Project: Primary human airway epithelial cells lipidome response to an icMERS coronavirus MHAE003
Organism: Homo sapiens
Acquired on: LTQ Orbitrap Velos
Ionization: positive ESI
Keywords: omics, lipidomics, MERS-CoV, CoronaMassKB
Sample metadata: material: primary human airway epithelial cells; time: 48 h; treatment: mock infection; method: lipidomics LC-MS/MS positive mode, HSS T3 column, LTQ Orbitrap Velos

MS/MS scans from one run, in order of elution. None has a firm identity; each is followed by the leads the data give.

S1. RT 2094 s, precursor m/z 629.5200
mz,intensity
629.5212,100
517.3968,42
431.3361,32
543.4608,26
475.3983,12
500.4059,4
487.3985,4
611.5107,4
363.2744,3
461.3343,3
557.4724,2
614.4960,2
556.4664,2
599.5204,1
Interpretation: Reads as inorganic or metal-containing ion. This scan alone may not settle the call.

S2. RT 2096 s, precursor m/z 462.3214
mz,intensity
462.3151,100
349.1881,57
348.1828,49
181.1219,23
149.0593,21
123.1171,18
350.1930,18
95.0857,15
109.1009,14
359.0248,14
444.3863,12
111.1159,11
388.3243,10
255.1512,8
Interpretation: By mass alone: 123.1171 C9H15+, 111.1159 C8H15+, 109.1009 C8H13+, 95.0857 C7H11+.

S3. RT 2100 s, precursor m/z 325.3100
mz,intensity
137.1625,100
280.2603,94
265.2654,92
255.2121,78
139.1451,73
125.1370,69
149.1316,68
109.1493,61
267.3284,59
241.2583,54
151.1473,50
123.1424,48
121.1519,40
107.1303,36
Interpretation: The ion is C21H41O2+. This scan alone may not settle the call.

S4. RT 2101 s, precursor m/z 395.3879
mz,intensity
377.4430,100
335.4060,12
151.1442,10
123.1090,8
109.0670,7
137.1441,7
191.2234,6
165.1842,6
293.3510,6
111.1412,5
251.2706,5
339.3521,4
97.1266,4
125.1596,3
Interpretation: The ion is C26H51O2+. This scan alone may not settle the call. Much of the strong signal is not assigned to this ion.

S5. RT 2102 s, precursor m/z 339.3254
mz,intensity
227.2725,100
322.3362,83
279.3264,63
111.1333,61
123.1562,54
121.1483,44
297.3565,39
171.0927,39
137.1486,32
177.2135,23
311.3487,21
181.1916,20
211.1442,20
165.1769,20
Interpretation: Ion formula probably C22H43O2+. Much of the strong signal is not assigned to this ion.

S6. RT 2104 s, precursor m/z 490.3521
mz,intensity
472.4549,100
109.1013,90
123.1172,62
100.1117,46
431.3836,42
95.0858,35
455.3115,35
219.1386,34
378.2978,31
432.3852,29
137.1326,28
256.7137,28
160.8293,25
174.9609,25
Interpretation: Ion formula probably C29H48NO5+. This scan alone may not settle the call.

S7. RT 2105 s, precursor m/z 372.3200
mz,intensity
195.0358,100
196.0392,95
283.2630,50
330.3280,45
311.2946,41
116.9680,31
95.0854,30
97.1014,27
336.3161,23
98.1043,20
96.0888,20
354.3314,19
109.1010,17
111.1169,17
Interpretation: By mass alone: 111.1169 C8H15+, 109.1010 C8H13+, 97.1014 C7H13+, 95.0854 C7H11+.

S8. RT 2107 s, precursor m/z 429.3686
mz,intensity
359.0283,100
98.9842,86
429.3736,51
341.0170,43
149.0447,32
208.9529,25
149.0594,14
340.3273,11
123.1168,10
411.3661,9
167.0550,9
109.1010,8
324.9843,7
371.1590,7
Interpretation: Reads as siloxane background ion.

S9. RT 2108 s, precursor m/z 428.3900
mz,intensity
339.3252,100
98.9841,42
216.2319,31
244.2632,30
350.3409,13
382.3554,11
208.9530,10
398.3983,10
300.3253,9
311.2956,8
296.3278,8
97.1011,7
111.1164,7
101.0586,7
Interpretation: By mass alone: 111.1164 C8H15+, 97.1011 C7H13+.

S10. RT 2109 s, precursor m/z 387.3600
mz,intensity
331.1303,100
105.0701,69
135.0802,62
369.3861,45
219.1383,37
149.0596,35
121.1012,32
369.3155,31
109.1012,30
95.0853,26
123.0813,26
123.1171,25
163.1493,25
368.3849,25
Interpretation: By mass alone: 123.1171 C9H15+, 123.0813 C8H11O+, 121.1012 C9H13+, 109.1012 C8H13+, 105.0701 C8H9+, 95.0853 C7H11+.

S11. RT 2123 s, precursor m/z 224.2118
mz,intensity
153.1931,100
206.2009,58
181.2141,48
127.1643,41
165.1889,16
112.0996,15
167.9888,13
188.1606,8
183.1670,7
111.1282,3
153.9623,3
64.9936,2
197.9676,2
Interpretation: Ion formula probably C13H26N3+. This scan alone may not settle the call. Much of the strong signal is not assigned to this ion.

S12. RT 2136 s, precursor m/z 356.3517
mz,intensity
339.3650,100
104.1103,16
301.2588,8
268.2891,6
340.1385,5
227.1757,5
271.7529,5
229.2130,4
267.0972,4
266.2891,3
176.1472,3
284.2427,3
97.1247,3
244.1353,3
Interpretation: The ion is C22H46NO2+. Much of the strong signal is not assigned to this ion.

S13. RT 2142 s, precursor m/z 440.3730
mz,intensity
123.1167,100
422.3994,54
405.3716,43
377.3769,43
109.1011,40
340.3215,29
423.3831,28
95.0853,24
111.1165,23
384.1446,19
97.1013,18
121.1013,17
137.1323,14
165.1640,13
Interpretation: Main product ions: 123.1167 C9H15+, 109.1011 C8H13+. Ion formula probably C26H50NO4+.

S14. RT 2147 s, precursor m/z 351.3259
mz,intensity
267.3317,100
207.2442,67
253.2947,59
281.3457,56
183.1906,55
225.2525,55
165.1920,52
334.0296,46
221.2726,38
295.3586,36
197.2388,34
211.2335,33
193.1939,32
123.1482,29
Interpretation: The ion is C23H43O2+. This scan alone may not settle the call. Much of the strong signal is not assigned to this ion.

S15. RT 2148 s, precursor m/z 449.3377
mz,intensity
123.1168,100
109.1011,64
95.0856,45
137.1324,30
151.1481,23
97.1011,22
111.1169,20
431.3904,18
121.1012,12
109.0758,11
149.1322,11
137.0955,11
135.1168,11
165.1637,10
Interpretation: By mass alone: 151.1481 C11H19+, 137.1324 C10H17+, 123.1168 C9H15+, 121.1012 C9H13+, 111.1169 C8H15+, 109.1011 C8H13+, 97.1011 C7H13+, 95.0856 C7H11+. Tentative formulas, best first: C26H45N2O4+, score 0.21; C31H45O2+, score 0.13; C24H50O5P+, score 0.12.

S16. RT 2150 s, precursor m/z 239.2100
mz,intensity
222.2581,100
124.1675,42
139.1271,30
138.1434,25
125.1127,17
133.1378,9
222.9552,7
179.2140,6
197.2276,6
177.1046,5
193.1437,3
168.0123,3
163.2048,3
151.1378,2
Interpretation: The ion is C14H27N2O+. This scan alone may not settle the call. Much of the strong signal is not assigned to this ion.

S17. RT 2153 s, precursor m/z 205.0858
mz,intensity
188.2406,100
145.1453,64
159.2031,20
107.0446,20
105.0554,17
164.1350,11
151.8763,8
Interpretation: By mass alone: 105.0554 C4H9O3+.

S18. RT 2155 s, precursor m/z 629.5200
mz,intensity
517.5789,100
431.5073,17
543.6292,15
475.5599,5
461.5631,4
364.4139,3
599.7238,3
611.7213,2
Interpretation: Reads as inorganic or metal-containing ion.

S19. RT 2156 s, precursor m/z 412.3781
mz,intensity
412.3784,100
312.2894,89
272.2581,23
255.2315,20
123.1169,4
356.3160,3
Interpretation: Likely formula C25H49NO3 ([M+H]+, ion C25H50NO3+).
Ranked candidates for C25H49NO3 [M+H]+: 0.18 CCCCCCCCCCCCCC(=O)OCCN1C(C)(C)CC(O)CC1(C)C (in silico); 0.82 not listed

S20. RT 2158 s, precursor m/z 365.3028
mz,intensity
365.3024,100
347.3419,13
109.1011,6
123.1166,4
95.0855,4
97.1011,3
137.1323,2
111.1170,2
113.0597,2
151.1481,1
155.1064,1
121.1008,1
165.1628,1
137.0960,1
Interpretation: By mass alone: 151.1481 C11H19+, 137.1323 C10H17+, 123.1166 C9H15+, 121.1008 C9H13+, 111.1170 C8H15+, 109.1011 C8H13+, 97.1011 C7H13+, 95.0855 C7H11+.

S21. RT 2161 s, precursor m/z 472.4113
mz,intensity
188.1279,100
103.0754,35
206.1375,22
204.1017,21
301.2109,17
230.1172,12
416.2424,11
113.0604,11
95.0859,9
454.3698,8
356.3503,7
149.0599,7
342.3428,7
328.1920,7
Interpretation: By mass alone: 113.0604 C6H9O2+, 95.0859 C7H11+.

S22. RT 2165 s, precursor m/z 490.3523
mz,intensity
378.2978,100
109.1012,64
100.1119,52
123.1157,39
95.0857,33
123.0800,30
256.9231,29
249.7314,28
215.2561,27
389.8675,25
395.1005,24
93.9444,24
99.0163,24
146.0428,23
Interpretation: Peaks explained: 378.2978 C23H40NO3+, 109.1012 C8H13+, 100.1119 C6H14N+. Ion formula probably C29H48NO5+.

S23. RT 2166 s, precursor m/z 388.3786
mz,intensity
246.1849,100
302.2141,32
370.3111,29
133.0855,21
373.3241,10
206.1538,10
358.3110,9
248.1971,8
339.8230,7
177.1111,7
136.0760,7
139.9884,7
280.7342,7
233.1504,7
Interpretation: By mass alone: 136.0760 C8H10NO+.

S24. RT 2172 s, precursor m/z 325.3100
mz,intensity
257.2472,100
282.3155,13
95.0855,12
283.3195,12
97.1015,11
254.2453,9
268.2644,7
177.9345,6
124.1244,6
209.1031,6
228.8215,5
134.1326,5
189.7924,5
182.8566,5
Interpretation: Mass differences fit C5H8 to 257.2472. By mass alone: 97.1015 C7H13+, 95.0855 C7H11+. Tentative formulas, best first: C21H41O2+, score 0.27.

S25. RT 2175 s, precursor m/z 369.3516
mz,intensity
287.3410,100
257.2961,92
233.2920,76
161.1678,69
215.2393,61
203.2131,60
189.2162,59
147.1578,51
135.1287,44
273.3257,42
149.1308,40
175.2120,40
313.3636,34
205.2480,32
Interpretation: The ion is C27H45+. This scan alone may not settle the call. Much of the strong signal is not assigned to this ion.

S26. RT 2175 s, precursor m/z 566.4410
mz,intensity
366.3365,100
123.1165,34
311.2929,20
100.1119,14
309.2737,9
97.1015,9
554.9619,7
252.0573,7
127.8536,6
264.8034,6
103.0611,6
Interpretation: Main product ions: 366.3365 C23H44NO2+, 311.2929 C20H39O2+, 123.1165 C9H15+, 100.1119 C6H14N+, 97.1015 C7H13+. Ion formula probably C33H60NO6+.

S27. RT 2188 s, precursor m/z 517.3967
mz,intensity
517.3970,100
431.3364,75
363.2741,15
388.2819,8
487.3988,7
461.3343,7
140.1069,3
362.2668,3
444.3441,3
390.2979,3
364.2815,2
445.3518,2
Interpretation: Tentative formulas, best first: C26H53N4O6+, score 0.09.

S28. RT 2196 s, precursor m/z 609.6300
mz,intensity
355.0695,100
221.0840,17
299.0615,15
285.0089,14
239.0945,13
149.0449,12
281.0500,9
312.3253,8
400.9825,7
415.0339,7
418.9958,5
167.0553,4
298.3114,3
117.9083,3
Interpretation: Reads as siloxane background ion.

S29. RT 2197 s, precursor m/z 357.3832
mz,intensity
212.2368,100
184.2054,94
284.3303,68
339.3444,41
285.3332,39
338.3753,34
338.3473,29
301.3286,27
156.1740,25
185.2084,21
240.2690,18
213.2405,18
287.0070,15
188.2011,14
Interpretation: By mass alone: 156.1740 C10H22N+. Tentative formulas, best first: C22H49N2O+, score 0.35.
